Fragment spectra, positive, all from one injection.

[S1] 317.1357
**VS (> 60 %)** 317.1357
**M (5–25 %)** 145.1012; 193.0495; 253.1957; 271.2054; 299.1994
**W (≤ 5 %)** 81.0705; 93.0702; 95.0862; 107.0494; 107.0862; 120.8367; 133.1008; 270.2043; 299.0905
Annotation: Tentative composition C16H22NaO5+. This scan alone may not settle the call. tR 3.1 min.

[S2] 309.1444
**VS (> 60 %)** 126.0914 [C7H12NO+]; 309.1446 [precursor]
**S (25–60 %)** 139.0500 [C6H7N2O2+]; 291.1708
**M (5–25 %)** 55.0550 [C4H7+]; 71.0862 [C5H11+]; 83.0860 [C6H11+]; 99.0808 [C6H11O+]; 151.0756 [C9H11O2+]; 166.0862 [C9H12NO2+]; 291.1346 [C15H19N2O4+]
**W (≤ 5 %)** 67.0549; 81.0705; 93.0705; 107.0861; 109.0651; 121.0400; 127.0949; 138.0916; 164.0708; 165.0745; 184.0976; 265.1545; 292.1754
Annotation: Likely formula C15H20N2O5 ([M+H]+, ion C15H21N2O5+). This scan alone may not settle the call. tR 3.1 min.

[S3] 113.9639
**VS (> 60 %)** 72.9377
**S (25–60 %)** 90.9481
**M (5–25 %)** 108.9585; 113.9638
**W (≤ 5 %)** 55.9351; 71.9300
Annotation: Likely iron adduct ion: FeC2H4NO+. tR 3.0 min.

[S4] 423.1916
**VS (> 60 %)** 423.1897 [precursor]
**M (5–25 %)** 70.0658 [C4H8N+]; 84.0815 [C5H10N+]; 86.0968 [C5H12N+]; 88.8887; 120.0815 [C8H10N+]; 121.0652 [C8H9O+]; 129.1023 [C6H13N2O+]; 166.0861 [C9H12NO2+]; 244.1347; 373.0830; 373.1716
Annotation: Tentative composition C24H27N2O5+. Another ion of the same compound would help confirm this. tR 3.0 min.

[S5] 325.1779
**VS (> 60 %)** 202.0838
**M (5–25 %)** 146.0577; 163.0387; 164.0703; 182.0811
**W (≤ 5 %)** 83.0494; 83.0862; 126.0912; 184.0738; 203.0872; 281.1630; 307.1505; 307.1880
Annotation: Ion formula C19H26NaO3+; adduct and structure open. Another ion of the same compound would help confirm this. Some main peaks are unassigned, so the spectrum may be mixed. tR 3.1 min.

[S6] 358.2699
**VS (> 60 %)** 86.0970 [C5H12N+]
**S (25–60 %)** 199.1805 [C11H23N2O+]
**M (5–25 %)** 227.1755 [C12H23N2O2+]; 245.1859 [C12H25N2O3+]
**W (≤ 5 %)** 126.0911; 137.0593; 193.0128; 204.0632; 224.9645
Annotation: Likely formula C18H35N3O4 ([M+H]+, ion C18H36N3O4+). tR 3.1 min.
Chance of each structure for C18H35N3O4 [M+H]+: Leu-leu-leu, CC(C)CC(N)C(=O)NC(CC(C)C)C(=O)NC(CC(C)C)C(=O)O (0.15); Ile-Ile-Ile, CCC(C)C(N)C(=O)NC(C(=O)NC(C(=O)O)C(C)CC)C(C)CC (0.04); not listed (0.81)

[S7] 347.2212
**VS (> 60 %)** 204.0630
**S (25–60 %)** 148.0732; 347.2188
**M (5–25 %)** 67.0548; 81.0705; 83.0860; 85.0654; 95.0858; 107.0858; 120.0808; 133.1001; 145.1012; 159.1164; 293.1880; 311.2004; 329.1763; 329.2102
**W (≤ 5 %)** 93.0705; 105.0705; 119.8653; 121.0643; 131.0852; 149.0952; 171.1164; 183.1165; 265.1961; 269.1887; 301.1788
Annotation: Likely formula C21H30O4 ([M+H]+, ion C21H31O4+). tR 3.1 min.

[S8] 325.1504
**VS (> 60 %)** 202.0838 [C10H13NNaO2+]
**M (5–25 %)** 146.0573 [C7H9NNaO+]; 164.0710 [C9H10NO2+]
**W (≤ 5 %)** 81.0705; 83.0496; 93.0702; 95.0856; 107.0853; 119.0852; 125.0963; 126.0917; 149.0963; 162.0782; 163.0389; 182.0810; 184.0735 [C10H11NNaO+]; 203.0876; 281.1626 [C16H22N2NaO+]; 307.1494; 307.1891
Annotation: Likely formula C17H22N2O3 ([M+Na]+, ion C17H22N2NaO3+). tR 3.2 min.

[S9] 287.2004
**VS (> 60 %)** 269.1891; 287.1998 [precursor]
**S (25–60 %)** 251.1801 [C19H23+]
**M (5–25 %)** 79.0547 [C6H7+]; 81.0704 [C6H9+]; 93.0705 [C7H9+]; 95.0857 [C7H11+]; 105.0699 [C8H9+]; 107.0859 [C8H11+]; 109.1012 [C8H13+]; 119.0857 [C9H11+]; 121.1013 [C9H13+]; 123.0805 [C8H11O+]; 131.0856 [C10H11+]; 133.1011 [C10H13+]; 135.1166 [C10H15+]; 143.0857 [C11H11+]; 145.1007 [C11H13+]; 155.0853 [C12H11+]; 157.1012 [C12H13+]; 159.1169 [C12H15+]; 185.1322 [C14H17+]; 195.1160; 209.1319 [C16H17+]; 211.1471; 227.1793 [C17H23+]; 241.1579; 241.1951 [C18H25+]
Annotation: Ion formula C19H27O2+; adduct and structure open. tR 3.0 min.
Chance of each structure for C19H26O2 [M+H]+: CC12CCC3C(CC=C4CCCCC43C)C1CC(=O)C2=O (0.06); CC12CCC3C(CC=C4CCCC(=O)C43C)C1CCC2=O (0.04); not listed (0.90)

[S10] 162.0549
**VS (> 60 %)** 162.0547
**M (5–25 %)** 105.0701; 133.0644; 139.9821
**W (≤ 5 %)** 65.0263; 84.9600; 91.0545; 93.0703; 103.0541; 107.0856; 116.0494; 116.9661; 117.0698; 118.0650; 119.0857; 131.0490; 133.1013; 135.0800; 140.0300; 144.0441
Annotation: Tentative composition C9H8NO2+. tR 3.1 min.

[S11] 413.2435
**VS (> 60 %)** 182.1175 [C10H16NO2+]
**S (25–60 %)** 307.2013 [C17H27N2O3+]
**M (5–25 %)** 107.0495 [C7H7O+]; 122.0967 [C8H12N+]; 164.1070 [C10H14NO+]; 247.1802 [C15H23N2O+]; 289.1913 [C17H25N2O2+]
**W (≤ 5 %)** 108.0811; 126.0915; 180.1021; 183.1209; 308.2052
Annotation: Tentative composition C24H33N2O4+. tR 3.1 min.

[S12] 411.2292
**VS (> 60 %)** 138.0913 [C8H12NO+]; 180.1017 [C10H14NO2+]; 274.1430 [C16H20NO3+]
**S (25–60 %)** 107.0492 [C7H7O+]; 168.1018 [C9H14NO2+]; 305.1864 [C17H25N2O3+]
**M (5–25 %)** 84.0814 [C5H10N+]; 95.0499 [C6H7O+]; 108.0811 [C7H10N+]; 120.0806 [C8H10N+]; 139.0501 [C6H7N2O2+]; 182.1171 [C10H16NO2+]; 214.1222 [C14H16NO+]; 224.0595; 235.1624; 245.1648 [C15H21N2O+]; 349.1439; 350.1448; 367.1545
Annotation: Likely formula C24H30N2O4 ([M+H]+, ion C24H31N2O4+). This scan alone may not settle the call. tR 3.1 min.

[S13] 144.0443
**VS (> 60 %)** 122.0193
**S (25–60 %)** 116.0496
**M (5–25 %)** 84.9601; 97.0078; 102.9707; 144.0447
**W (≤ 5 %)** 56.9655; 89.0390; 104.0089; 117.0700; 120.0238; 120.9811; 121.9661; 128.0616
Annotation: Tentative composition C9H6NO+. This scan alone may not settle the call. Some main peaks are unassigned, so the spectrum may be mixed. tR 3.1 min.

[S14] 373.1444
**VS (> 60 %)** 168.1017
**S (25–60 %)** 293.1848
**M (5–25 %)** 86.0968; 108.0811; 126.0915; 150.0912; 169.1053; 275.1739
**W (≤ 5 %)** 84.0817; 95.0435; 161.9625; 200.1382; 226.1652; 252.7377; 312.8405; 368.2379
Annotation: Low-mass fragments fit 150.0912 C9H12NO+, 126.0915 C7H12NO+, 108.0811 C7H10N+, 86.0968 C5H12N+. Formula candidates: C12H25N2O11+, score 0.22. tR 3.1 min.

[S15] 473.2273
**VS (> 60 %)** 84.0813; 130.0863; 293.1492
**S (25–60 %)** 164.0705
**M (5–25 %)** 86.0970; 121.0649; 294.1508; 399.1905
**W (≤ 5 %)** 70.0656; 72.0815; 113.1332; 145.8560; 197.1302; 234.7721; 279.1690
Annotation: Formula candidates: C25H33N2O7+, score 0.53. Under C25H33N2O7+: assigned ions: 399.1905 C22H27N2O5+, 293.1492 C15H21N2O4+, 164.0705 C9H10NO2+, 130.0863 C6H12NO2+, 121.0649 C8H9O+, 86.0970 C5H12N+, 84.0813 C5H10N+, 72.0815 C4H10N+, 70.0656 C4H8N+. tR 3.1 min.

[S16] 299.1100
**VS (> 60 %)** 299.1101 [precursor]
**S (25–60 %)** 123.0441 [C7H7O2+]; 213.0733 [C8H14NaO5+]
**M (5–25 %)** 55.0550 [C4H7+]; 69.0706 [C5H9+]; 81.0705 [C6H9+]; 107.0492 [C7H7O+]; 107.0859 [C8H11+]; 121.0649 [C8H9O+]; 133.0641 [C9H9O+]; 133.1007 [C10H13+]; 137.0596 [C8H9O2+]; 145.0651 [C10H9O+]; 145.1009 [C11H13+]; 147.1163 [C11H15+]; 155.0853 [C12H11+]; 156.1024; 157.1011 [C12H13+]; 159.0808 [C11H11O+]; 159.1169; 179.0317 [C7H8NaO4+]; 195.0627 [C8H12NaO4+]; 199.1236; 238.1786; 253.1939; 276.2159; 281.1164; 281.1901
Annotation: Tentatively 3R-[3R-(3R-Hydroxybutyryloxy)-butyryloxy)buteric acid, CC(O)CC(=O)OC(C)CC(=O)OC(C)CC(=O)O (C12H20O7, [M+Na]+). This scan alone may not settle the call. tR 3.1 min.
Chance of each structure for C12H20O7 [M+Na]+: 3R-[3R-(3R-Hydroxybutyryloxy)-butyryloxy)buteric acid, CC(O)CC(=O)OC(C)CC(=O)OC(C)CC(=O)O (0.52); 2-[3-(4-hydroxybutanoyloxy)butanoyloxy]butanoic acid, CCC(OC(=O)CC(C)OC(=O)CCCO)C(=O)O (0.03); not listed (0.45)

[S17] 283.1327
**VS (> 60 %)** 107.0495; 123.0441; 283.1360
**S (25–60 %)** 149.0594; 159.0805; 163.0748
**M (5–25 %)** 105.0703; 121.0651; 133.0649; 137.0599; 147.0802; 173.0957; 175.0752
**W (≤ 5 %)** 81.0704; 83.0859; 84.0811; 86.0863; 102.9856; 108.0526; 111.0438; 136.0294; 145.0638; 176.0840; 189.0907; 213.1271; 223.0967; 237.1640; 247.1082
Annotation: Formula candidates: C18H19O3+, score 0.86. Under C18H19O3+: assigned ions: 213.1271 C15H17O+, 189.0907 C12H13O2+, 175.0752 C11H11O2+, 173.0957 C12H13O+, 163.0748 C10H11O2+, 159.0805 C11H11O+, 149.0594 C9H9O2+, 147.0802 C10H11O+, 137.0599 C8H9O2+, 133.0649 C9H9O+, 123.0441 C7H7O2+, 121.0651 C8H9O+, 107.0495 C7H7O+, 105.0703 C8H9+, 81.0704 C6H9+. tR 3.1 min.

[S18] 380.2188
**VS (> 60 %)** 187.1441 [C9H19N2O2+]
**S (25–60 %)** 86.0969 [C5H12N+]; 120.0809 [C8H10N+]; 221.1284 [C12H17N2O2+]
**M (5–25 %)** 74.0605 [C3H8NO+]; 84.0448 [C4H6NO+]; 84.0815 [C5H10N+]; 101.0712 [C4H9N2O+]; 126.0550 [C6H8NO2+]; 143.0494 [C10H7O+]; 166.0865 [C9H12NO2+]; 203.8868; 215.1393 [C10H19N2O3+]
**W (≤ 5 %)** 53.9432; 143.1179 [C7H15N2O+]; 171.1135 [C8H15N2O2+]; 233.8579
Annotation: Likely formula C19H29N3O5 ([M+H]+, ion C19H30N3O5+). Class: Polypeptides. tR 3.0 min.
Chance of each structure for C19H29N3O5 [M+H]+: Thr-Phe-Ile, CCC(C)C(NC(=O)C(Cc1ccccc1)NC(=O)C(N)C(C)O)C(=O)O (0.16); Thr-Phe-Leu, CC(C)CC(NC(=O)C(Cc1ccccc1)NC(=O)C(N)C(C)O)C(=O)O (0.05); not listed (0.79)

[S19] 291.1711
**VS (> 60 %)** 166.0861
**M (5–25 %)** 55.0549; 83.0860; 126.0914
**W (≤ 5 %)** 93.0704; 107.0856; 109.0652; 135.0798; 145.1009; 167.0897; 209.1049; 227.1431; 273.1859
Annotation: Tentative composition C19H24NaO+. Another ion of the same compound would help confirm this. Some main peaks are unassigned, so the spectrum may be mixed. tR 3.1 min.

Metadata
Source: Rattus norvegicus
Acquired on: Q Exactive
Run details: method: C18 reverse phase, positive mode, Q Exactive; time: time point 2; latitude and longitude as deposited: 42.06 N, 87.67 W; strain: Sprague Dawley; treatment: prebiotic diet (GOS and polydextrose); material: feces; extract: methanol-water methanol-water (1:1)
Dataset: ONR Primary - Stool and Plasma
